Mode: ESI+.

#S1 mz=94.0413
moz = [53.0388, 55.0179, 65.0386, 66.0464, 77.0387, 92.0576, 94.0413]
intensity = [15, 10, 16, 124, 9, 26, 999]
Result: Neutral losses: CO to 66.0464. Low-mass fragments fit 77.0387 C6H5+, 65.0386 C5H5+, 55.0179 C3H3O+, 53.0388 C4H5+. Formula: undetermined. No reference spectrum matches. Retention time: 14.1 min.

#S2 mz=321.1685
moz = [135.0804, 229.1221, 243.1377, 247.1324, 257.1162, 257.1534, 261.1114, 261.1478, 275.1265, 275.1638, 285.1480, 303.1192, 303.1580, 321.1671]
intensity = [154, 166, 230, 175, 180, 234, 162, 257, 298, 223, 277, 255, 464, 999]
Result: Neutral losses: H2O to 303.1580, 2 H2O to 285.1480, C2H6O to 275.1265, C2H4O2 to 261.1478. Low-mass fragments fit 135.0804 C9H11O+. Formula: undetermined. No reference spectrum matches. Retention time: 14.1 min.

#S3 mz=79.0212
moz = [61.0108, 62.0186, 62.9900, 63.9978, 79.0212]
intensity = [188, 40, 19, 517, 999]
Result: Best structure, with high confidence: Dimethyl sulfoxide, C[S+](C)[O-] (C2H6OS, [M+H]+). Confidence 0.90. Retention time: 14.2 min.
Annotated peaks: m/z 61.0108 C2H5S+ (loss of H2O) | m/z 79.0212 precursor
Structure candidates for C2H6OS [M+H]+, most likely first: 0.90 Dimethyl sulfoxide, C[S+](C)[O-] | 0.10 not listed

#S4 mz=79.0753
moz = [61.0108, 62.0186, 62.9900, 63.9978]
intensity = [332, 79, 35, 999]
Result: Tentative composition C3H11O2+. This ion alone may not settle the call. Retention time: 14.2 min.

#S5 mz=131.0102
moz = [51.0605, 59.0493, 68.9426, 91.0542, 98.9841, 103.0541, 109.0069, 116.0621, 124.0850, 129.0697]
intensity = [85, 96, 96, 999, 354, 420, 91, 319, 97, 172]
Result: Neutral losses: CH4O to 98.9841. Formula: undetermined. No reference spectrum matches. Retention time: 14.2 min.

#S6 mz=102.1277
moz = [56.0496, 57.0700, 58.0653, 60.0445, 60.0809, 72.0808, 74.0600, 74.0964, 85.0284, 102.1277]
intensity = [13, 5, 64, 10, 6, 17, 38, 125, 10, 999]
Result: [M+H]+ of C6H15N, probably Triethylamine, CCN(CC)CC. Class: Organonitrogen compounds. Confidence 0.76. Retention time: 14.2 min.
Annotated peaks: m/z 57.0700 C4H9+ (loss of C2H7N) | m/z 58.0653 C3H8N+ (loss of C3H8) | m/z 60.0809 C3H10N+ (loss of C3H6) | m/z 72.0808 C4H10N+ (loss of C2H6) | m/z 74.0964 C4H12N+ (loss of C2H4) | m/z 102.1277 precursor
Structure candidates for C6H15N [M+H]+, most likely first: 0.76 Triethylamine, CCN(CC)CC | 0.24 not listed

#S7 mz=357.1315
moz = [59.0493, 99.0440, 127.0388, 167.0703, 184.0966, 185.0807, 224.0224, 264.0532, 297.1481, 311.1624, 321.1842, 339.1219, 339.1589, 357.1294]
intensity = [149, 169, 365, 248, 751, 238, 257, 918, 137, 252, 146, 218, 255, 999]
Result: Neutral losses: H2O to 339.1219. Low-mass fragments fit 127.0388 C6H7O3+, 99.0440 C5H7O2+, 59.0493 C3H7O+. Tentative formulas, best first: C12H25N2O8S+, score 0.34. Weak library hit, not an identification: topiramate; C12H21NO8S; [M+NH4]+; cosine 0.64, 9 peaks. Retention time: 14.2 min.

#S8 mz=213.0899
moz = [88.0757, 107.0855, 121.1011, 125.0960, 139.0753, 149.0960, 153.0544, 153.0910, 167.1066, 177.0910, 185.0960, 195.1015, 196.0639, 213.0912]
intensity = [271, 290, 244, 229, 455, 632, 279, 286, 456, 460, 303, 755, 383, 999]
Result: Neutral losses: NH3 to 196.0639, CO to 185.0960. Low-mass fragments fit 149.0960 C10H13O+, 125.0960 C8H13O+, 121.1011 C9H13+, 107.0855 C8H11+, 88.0757 C4H10NO+. Formula: undetermined. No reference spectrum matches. Retention time: 14.3 min.

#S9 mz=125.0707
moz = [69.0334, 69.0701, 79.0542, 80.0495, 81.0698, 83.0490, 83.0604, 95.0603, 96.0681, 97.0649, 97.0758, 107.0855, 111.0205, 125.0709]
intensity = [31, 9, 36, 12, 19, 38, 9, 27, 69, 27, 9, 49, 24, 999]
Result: Ion C6H9N2O+, likely [M+H]+ of C6H8N2O; structure open. Confidence 0.84. Retention time: 14.3 min.
Annotated peaks: m/z 69.0334 C4H5O+ (loss of C2H4N2) | m/z 69.0701 C5H9+ (loss of CN2O) | m/z 80.0495 C5H6N+ (loss of CH3NO) | m/z 83.0490 C5H7O+ (loss of CH2N2) | m/z 83.0604 C4H7N2+ (loss of C2H2O) | m/z 95.0603 C5H7N2+ (loss of CH2O) | m/z 97.0758 C5H9N2+ (loss of CO) | m/z 125.0709 precursor
Structure candidates for C6H8N2O [M+H]+, most likely first: 0.23 Cn1cnc(CC=O)c1 | 0.07 2-(3-methylimidazol-4-yl)acetaldehyde, Cn1cncc1CC=O | 0.70 not listed

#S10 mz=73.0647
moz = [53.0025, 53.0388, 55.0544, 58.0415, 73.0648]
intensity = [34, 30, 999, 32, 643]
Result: Ion C4H9O+, likely [M+H]+ of C4H8O; structure open. Class: Organooxygen compounds. Confidence 0.95. Retention time: 14.3 min.
Annotated peaks: m/z 55.0544 C4H7+ (loss of H2O) | m/z 73.0648 precursor
Structure candidates for C4H8O [M+H]+, most likely first: 0.47 Butanone, CCC(C)=O | 0.11 2-methylpropanal, CC(C)C=O | 0.42 not listed

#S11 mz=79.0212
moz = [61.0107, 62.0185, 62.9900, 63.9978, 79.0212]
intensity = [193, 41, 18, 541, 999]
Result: Best structure, with high confidence: Dimethyl sulfoxide, C[S+](C)[O-] (C2H6OS, [M+H]+). Confidence 0.90. Retention time: 14.3 min.
Annotated peaks: m/z 61.0107 C2H5S+ (loss of H2O) | m/z 79.0212 precursor
Structure candidates for C2H6OS [M+H]+, most likely first: 0.90 Dimethyl sulfoxide, C[S+](C)[O-] | 0.10 not listed

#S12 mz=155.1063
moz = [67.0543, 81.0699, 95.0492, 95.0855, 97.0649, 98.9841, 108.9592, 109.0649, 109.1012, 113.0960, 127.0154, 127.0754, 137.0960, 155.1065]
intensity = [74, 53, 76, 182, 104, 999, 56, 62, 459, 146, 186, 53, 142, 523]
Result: Ion C9H15O2+, likely [M+H]+ of C9H14O2; structure open. Retention time: 14.3 min.

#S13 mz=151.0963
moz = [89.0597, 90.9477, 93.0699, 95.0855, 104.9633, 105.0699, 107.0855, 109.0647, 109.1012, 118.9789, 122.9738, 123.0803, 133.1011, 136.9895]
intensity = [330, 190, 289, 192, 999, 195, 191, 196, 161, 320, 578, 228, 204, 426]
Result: Ion C6H15O4+, likely [M+H]+ of C6H14O4; structure open. Some main peaks are unassigned, so the spectrum may be mixed. Retention time: 14.4 min.

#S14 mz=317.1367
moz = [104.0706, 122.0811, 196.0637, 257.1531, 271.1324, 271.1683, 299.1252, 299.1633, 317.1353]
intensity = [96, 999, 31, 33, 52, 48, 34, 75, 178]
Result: Tentative composition C16H22NaO5+. This ion alone may not settle the call. Some main peaks are unassigned, so the spectrum may be mixed. Retention time: 14.4 min.

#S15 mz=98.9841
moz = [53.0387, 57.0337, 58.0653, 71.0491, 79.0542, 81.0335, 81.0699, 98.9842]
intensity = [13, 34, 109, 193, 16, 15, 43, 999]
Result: Formula: undetermined. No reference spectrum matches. Retention time: 14.4 min.

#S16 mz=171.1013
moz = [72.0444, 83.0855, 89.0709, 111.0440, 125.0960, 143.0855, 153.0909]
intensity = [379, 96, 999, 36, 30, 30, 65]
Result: Composition C9H15O3+; not identified further. This scan alone may not settle the call. Retention time: 14.4 min.

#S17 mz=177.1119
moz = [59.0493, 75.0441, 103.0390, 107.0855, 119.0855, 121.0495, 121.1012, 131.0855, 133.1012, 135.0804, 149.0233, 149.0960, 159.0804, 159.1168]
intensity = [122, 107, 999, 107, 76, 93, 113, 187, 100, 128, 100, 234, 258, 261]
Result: Ion C8H17O4+, likely [M+H]+ of C8H16O4; structure open. Retention time: 14.4 min.

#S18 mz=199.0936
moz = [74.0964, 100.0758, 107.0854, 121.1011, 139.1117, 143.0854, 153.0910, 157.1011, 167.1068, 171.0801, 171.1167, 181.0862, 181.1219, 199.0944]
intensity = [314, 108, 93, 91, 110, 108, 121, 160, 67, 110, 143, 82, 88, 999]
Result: Composition C8H16NaO4+; not identified further. This ion alone may not settle the call. Retention time: 14.4 min.

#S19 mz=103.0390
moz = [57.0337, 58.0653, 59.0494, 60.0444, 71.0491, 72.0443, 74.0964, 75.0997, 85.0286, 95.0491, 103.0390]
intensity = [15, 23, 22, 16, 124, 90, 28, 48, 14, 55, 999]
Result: Ion C4H7O3+, likely [M+H]+ of C4H6O3; structure open. Retention time: 14.5 min.

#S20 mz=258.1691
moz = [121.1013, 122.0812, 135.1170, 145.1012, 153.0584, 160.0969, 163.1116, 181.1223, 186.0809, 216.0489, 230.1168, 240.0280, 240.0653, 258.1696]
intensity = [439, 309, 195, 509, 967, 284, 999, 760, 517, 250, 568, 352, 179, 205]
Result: Tentative composition C13H24NO4+. This scan alone may not settle the call. Confidence 0.56. Retention time: 14.5 min.
Annotated peaks: m/z 121.1013 C9H13+ (loss of C4H11NO4) | m/z 122.0812 C4H12NO3+ (loss of C9H12O) | m/z 135.1170 C10H15+ (loss of C3H9NO4) | m/z 145.1012 C11H13+ (loss of C2H11NO4) | m/z 160.0969 C7H14NO3+ (loss of C6H10O) | m/z 163.1116 C11H15O+ (loss of C2H9NO3) | m/z 181.1223 C11H17O2+ (loss of C2H7NO2) | m/z 258.1696 precursor
Structure candidates for C13H23NO4 [M+H]+, most likely first: 0.11 O=C(O)CCCCCCCC(=O)N1CCOCC1 (in silico) | 0.89 not listed

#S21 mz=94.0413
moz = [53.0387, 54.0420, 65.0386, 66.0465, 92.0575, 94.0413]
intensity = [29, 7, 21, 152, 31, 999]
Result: Neutral losses: CO to 66.0465. Low-mass fragments fit 65.0386 C5H5+, 53.0387 C4H5+. Formula: undetermined. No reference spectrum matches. Retention time: 14.5 min.

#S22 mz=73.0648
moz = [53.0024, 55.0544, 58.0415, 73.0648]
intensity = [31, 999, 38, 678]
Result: Ion C4H9O+, likely [M+H]+ of C4H8O; structure open. Confidence 0.95. Retention time: 14.5 min.
Annotated peaks: m/z 55.0544 C4H7+ (loss of H2O) | m/z 73.0648 precursor
Structure candidates for C4H8O [M+H]+, most likely first: 0.47 Butanone, CCC(C)=O | 0.11 2-methylpropanal, CC(C)C=O | 0.42 not listed

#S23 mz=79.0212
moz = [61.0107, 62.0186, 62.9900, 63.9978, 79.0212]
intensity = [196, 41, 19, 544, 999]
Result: Best structure, with high confidence: Dimethyl sulfoxide, C[S+](C)[O-] (C2H6OS, [M+H]+). Confidence 0.90. Retention time: 14.5 min.
Annotated peaks: m/z 61.0107 C2H5S+ (loss of H2O) | m/z 79.0212 precursor
Structure candidates for C2H6OS [M+H]+, most likely first: 0.90 Dimethyl sulfoxide, C[S+](C)[O-] | 0.10 not listed

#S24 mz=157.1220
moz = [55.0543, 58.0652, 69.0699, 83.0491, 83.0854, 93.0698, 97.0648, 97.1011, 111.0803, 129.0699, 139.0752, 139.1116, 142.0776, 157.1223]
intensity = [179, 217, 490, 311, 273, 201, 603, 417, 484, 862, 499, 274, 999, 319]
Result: Ion C9H17O2+, likely [M+H]+ of C9H16O2; structure open. Confidence 0.77. Retention time: 14.5 min.
Annotated peaks: m/z 55.0543 C4H7+ (loss of C5H10O2) | m/z 69.0699 C5H9+ (loss of C4H8O2) | m/z 83.0491 C5H7O+ (loss of C4H10O) | m/z 83.0854 C6H11+ (loss of C3H6O2) | m/z 93.0698 C7H9+ (loss of C2H8O2) | m/z 97.0648 C6H9O+ (loss of C3H8O) | m/z 97.1011 C7H13+ (loss of C2H4O2) | m/z 111.0803 C7H11O+ (loss of C2H6O) | m/z 139.1116 C9H15O+ (loss of H2O) | m/z 157.1223 precursor
Structure candidates for C9H16O2 [M+H]+, most likely first: 0.04 Delta-nonalactone, CCCCC1CCCC(=O)O1 | 0.04 Allyl hexanoate, C=CCOC(=O)CCCCC | 0.92 not listed

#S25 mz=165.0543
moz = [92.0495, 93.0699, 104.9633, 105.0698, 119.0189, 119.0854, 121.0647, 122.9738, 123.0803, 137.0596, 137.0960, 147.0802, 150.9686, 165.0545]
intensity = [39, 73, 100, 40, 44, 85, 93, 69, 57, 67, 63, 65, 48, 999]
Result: Tentative composition C9H9O3+. Retention time: 14.6 min.

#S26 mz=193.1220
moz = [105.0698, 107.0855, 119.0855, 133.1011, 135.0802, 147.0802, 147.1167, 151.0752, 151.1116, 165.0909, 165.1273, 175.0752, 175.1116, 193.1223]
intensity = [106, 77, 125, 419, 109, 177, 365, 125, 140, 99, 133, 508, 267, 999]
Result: Composition C12H17O2+; not identified further. Confidence 1.00. Retention time: 14.6 min.
Annotated peaks: m/z 105.0698 C8H9+ (loss of C4H8O2) | m/z 107.0855 C8H11+ (loss of C4H6O2) | m/z 119.0855 C9H11+ (loss of C3H6O2) | m/z 133.1011 C10H13+ (loss of C2H4O2) | m/z 135.0802 C9H11O+ (loss of C3H6O) | m/z 147.0802 C10H11O+ (loss of C2H6O) | m/z 147.1167 C11H15+ (loss of CH2O2) | m/z 151.0752 C9H11O2+ (loss of C3H6) | m/z 151.1116 C10H15O+ (loss of C2H2O) | m/z 165.0909 C10H13O2+ (loss of C2H4) | m/z 165.1273 C11H17O+ (loss of CO) | m/z 175.1116 C12H15O+ (loss of H2O) | m/z 193.1223 precursor

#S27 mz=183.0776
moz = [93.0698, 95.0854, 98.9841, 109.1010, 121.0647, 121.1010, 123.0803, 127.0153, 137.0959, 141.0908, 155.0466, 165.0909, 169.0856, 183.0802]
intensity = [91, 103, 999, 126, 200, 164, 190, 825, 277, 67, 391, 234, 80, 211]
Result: [M+H]+ of C6H15O4P; probably Triethyl phosphate, CCOP(=O)(OCC)OCC or a near isomer. Confidence 0.73. Retention time: 14.6 min.
Annotated peaks: m/z 98.9841 H4O4P+ (loss of C6H12) | m/z 127.0153 C2H8O4P+ (loss of C4H8) | m/z 155.0466 C4H12O4P+ (loss of C2H4) | m/z 183.0802 precursor
Structure candidates for C6H15O4P [M+H]+, most likely first: 0.49 Triethyl phosphate, CCOP(=O)(OCC)OCC | 0.51 not listed

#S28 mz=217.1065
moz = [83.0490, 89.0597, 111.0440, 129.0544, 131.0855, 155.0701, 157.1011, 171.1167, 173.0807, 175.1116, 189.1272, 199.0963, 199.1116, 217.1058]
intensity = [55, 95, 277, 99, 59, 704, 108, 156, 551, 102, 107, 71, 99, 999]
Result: Ion C10H17O5+, likely [M+H]+ of C10H16O5; structure open. Confidence 0.76. Retention time: 14.6 min.
Annotated peaks: m/z 83.0490 C5H7O+ (loss of C5H10O4) | m/z 89.0597 C4H9O2+ (loss of C6H8O3) | m/z 111.0440 C6H7O2+ (loss of C4H10O3) | m/z 129.0544 C6H9O3+ (loss of C4H8O2) | m/z 155.0701 C8H11O3+ (loss of C2H6O2) | m/z 173.0807 C8H13O4+ (loss of C2H4O) | m/z 199.0963 C10H15O4+ (loss of H2O) | m/z 217.1058 precursor
Structure candidates, most likely first: 0.30 Lactone G (AA-DEG), O=C1CCCCC(=O)OCCOCCO1 as [M+H]+ | 0.06 bis(2-hydroxyethyl) hexanedioate, O=C(CCCCC(=O)OCCO)OCCO as [M+H-H2O]+ | 0.64 not listed

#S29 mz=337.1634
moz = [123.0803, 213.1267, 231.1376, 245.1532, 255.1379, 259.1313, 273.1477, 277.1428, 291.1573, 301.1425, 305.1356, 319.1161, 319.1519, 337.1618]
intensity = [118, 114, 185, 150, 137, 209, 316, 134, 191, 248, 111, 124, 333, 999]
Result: Neutral losses: H2O to 319.1519, 2 H2O to 301.1425, CH2O2 to 291.1573, CH2O2 + H2O to 273.1477. Low-mass fragments fit 123.0803 C8H11O+. Formula: undetermined. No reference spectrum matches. Retention time: 14.6 min.

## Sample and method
Instrument: Q Exactive HF
Run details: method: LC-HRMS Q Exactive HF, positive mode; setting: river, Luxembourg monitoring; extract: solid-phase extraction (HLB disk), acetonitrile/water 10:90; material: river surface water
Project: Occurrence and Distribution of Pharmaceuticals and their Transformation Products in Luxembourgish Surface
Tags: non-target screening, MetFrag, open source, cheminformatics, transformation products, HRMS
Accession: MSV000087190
